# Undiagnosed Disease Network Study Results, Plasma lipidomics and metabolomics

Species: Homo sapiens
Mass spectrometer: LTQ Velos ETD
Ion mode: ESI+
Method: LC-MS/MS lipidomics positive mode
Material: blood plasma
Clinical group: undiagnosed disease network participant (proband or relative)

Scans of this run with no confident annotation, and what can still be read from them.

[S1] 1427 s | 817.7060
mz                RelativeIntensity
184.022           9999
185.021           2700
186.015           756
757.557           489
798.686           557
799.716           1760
Tentative composition C47H96N2O6P+. The selected precursor is its M+2 isotope peak.

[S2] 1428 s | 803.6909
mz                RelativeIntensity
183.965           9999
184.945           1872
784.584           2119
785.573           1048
Tentative composition C46H94N2O6P+. The selected precursor is its M+2 isotope peak.

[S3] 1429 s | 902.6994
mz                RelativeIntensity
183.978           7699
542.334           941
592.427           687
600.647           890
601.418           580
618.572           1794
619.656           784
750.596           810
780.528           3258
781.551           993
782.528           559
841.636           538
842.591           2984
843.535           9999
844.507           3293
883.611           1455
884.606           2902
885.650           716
Tentative composition C54H97NO7P+. A better scan would help confirm this.
